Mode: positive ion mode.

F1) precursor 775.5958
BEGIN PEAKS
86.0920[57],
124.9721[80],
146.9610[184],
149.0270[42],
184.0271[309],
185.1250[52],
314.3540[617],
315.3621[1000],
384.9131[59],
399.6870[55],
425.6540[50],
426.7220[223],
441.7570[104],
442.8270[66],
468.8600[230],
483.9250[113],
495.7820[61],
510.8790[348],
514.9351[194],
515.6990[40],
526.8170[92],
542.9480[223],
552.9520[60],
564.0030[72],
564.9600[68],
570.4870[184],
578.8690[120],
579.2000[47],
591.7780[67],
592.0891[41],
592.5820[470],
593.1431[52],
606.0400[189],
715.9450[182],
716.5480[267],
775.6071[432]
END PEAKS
Tentative composition C42H84N2O8P+. Some main peaks are unassigned, so the spectrum may be mixed. It comes off at 44.5 min.

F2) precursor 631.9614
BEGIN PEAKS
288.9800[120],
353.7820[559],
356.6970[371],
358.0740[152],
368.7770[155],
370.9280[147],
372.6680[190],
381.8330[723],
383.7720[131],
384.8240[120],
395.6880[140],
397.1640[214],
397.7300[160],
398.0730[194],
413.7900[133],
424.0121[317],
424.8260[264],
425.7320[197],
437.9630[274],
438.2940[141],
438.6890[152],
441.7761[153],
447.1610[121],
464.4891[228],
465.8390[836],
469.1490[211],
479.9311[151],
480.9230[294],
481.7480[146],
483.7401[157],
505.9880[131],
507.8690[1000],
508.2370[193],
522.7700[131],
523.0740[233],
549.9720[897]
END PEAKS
Reads as inorganic or metal-containing ion. (p = 0.65). It comes off at 44.5 min.

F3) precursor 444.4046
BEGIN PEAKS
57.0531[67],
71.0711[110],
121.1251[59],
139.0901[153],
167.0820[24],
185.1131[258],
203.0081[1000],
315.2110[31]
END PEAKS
Tentative composition C26H54NO4+. Some main peaks are unassigned, so the spectrum may be mixed. It comes off at 44.5 min.

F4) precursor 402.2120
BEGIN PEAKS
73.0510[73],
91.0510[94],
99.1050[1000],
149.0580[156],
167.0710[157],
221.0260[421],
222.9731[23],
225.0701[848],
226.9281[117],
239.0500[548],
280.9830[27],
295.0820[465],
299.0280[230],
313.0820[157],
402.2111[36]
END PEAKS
Reads as siloxane background ion. This scan alone may not settle the call. (p = 0.93). It comes off at 44.5 min.

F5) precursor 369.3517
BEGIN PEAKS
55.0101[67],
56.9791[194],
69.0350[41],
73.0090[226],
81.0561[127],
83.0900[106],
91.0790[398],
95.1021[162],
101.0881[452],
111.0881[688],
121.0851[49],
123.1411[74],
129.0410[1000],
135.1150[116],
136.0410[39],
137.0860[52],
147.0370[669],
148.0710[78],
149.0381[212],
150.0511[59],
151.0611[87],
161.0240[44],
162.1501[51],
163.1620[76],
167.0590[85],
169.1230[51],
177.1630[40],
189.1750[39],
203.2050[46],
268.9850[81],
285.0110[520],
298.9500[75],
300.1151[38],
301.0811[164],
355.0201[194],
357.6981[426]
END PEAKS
Tentative composition C27H45+. Possibly formed in the source. Some main peaks are unassigned, so the spectrum may be mixed. It comes off at 44.5 min.

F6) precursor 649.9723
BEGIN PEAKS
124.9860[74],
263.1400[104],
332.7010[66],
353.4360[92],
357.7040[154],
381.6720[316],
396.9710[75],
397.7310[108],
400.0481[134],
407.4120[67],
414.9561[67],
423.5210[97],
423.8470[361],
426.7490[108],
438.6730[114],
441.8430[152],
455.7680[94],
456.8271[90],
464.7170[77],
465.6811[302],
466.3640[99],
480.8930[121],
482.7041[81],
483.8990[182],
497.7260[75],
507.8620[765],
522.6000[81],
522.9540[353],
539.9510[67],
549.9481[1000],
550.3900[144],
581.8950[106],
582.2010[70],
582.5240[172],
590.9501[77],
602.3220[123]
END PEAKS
Reads as inorganic or metal-containing ion. (p = 0.65). It comes off at 44.5 min.

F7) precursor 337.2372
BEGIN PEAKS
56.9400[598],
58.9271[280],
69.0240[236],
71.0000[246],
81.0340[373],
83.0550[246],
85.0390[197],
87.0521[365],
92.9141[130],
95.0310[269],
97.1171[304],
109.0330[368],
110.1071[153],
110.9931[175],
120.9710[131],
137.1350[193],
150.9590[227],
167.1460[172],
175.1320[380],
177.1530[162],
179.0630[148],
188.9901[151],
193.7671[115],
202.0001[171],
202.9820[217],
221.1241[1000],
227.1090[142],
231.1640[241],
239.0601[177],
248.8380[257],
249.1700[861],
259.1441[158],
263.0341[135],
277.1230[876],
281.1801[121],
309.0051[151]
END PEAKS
Tentative composition C20H33O4+. Some main peaks are unassigned, so the spectrum may be mixed. It comes off at 44.5 min.

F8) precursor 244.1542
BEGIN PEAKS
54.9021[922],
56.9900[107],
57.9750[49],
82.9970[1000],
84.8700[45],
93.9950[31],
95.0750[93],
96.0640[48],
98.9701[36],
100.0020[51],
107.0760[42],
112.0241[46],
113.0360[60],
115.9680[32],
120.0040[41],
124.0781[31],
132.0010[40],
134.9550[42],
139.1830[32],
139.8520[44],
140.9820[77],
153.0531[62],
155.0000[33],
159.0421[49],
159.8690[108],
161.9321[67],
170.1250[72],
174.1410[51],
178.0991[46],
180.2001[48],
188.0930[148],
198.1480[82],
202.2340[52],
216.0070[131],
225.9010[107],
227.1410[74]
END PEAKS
Tentative composition C12H22NO4+. Some main peaks are unassigned, so the spectrum may be mixed. It comes off at 44.5 min.

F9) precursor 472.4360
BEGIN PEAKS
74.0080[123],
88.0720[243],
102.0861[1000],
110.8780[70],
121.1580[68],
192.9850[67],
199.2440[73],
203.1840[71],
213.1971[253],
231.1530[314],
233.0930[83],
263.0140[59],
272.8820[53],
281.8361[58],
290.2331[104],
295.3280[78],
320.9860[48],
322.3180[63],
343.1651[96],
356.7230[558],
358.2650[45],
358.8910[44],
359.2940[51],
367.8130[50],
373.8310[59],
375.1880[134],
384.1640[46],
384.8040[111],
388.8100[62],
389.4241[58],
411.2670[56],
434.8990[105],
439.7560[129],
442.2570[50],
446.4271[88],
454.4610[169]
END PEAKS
Tentative composition C28H58NO4+. Some main peaks are unassigned, so the spectrum may be mixed. It comes off at 44.5 min.

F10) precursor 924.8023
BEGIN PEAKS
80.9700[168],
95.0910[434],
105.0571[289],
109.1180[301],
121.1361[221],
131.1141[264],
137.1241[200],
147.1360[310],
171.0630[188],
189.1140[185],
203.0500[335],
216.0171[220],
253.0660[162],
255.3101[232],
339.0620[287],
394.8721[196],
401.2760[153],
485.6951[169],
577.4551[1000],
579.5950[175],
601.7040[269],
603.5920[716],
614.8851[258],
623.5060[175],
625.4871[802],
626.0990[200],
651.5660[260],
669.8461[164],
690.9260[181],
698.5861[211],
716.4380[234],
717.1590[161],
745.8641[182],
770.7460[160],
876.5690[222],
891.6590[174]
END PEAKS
Tentative composition C59H106NO6+. Some main peaks are unassigned, so the spectrum may be mixed. It comes off at 44.5 min.

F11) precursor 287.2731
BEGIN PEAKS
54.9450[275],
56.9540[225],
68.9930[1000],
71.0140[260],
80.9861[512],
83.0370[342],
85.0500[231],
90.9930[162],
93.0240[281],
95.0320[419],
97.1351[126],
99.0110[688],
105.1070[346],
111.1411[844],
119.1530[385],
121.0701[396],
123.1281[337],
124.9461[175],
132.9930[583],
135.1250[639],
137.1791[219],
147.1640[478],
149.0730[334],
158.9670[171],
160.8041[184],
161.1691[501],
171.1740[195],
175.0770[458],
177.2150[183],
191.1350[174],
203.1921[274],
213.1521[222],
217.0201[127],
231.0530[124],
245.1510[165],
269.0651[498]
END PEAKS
No annotation. It comes off at 44.5 min.

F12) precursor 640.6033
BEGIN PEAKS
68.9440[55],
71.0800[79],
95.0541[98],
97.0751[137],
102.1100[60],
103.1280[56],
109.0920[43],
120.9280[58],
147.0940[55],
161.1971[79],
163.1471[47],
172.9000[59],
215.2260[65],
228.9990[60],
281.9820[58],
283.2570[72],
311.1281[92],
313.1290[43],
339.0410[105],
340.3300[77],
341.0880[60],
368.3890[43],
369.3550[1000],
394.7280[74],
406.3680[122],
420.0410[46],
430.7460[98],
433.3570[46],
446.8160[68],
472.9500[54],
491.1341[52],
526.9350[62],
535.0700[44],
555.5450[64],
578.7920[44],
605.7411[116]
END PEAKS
Tentative composition C43H78NO2+. It comes off at 44.5 min.

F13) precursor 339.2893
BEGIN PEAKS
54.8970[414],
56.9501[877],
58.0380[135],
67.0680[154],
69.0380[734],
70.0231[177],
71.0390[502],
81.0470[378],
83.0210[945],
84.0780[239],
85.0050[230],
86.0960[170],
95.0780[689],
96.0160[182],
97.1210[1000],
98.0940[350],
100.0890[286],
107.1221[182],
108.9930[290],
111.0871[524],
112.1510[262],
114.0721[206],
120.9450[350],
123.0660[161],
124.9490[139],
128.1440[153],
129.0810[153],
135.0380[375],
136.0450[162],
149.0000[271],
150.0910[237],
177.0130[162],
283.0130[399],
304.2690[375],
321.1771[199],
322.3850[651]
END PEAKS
No confident match or formula. It comes off at 44.5 min.

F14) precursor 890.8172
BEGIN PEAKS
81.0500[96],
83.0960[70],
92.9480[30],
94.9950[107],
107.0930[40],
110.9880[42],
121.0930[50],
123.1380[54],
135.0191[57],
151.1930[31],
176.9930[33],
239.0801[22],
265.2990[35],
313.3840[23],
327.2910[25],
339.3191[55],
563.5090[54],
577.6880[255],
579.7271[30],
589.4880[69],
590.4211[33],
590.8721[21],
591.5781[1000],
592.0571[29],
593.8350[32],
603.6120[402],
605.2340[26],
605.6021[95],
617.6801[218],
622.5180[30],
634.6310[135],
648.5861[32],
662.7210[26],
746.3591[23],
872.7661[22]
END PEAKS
Tentative composition C56H108NO6+. It comes off at 44.5 min.

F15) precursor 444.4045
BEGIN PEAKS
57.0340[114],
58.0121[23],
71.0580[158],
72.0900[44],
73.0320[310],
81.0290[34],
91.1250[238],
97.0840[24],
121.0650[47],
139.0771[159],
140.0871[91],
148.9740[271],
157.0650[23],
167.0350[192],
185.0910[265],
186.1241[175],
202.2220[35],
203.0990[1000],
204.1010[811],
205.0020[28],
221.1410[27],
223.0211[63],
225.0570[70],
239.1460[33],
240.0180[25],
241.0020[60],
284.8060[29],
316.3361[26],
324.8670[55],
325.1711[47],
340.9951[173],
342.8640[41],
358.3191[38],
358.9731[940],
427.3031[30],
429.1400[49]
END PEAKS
Tentative composition C26H54NO4+. Some main peaks are unassigned, so the spectrum may be mixed. It comes off at 44.5 min.

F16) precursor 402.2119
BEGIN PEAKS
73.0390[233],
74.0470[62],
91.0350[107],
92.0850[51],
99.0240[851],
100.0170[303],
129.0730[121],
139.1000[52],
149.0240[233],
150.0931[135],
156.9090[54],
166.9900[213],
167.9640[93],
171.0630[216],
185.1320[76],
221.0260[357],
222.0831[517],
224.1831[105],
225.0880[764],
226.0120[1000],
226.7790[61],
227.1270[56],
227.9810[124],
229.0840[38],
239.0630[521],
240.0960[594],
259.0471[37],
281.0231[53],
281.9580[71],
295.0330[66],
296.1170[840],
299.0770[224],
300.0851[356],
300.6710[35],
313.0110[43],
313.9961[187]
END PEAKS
Reads as siloxane background ion. This scan alone may not settle the call. (p = 0.93). It comes off at 44.5 min.

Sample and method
Organism or sample type: Homo sapiens
Instrument: Orbitrap Eclipse
Preparation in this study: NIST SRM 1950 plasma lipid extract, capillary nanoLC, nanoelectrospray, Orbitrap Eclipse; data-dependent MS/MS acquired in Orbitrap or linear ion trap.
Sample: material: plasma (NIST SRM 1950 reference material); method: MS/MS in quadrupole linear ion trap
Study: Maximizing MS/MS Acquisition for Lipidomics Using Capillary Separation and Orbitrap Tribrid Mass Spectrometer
Tags: lipidomics, nanoLC, tribrid instrument
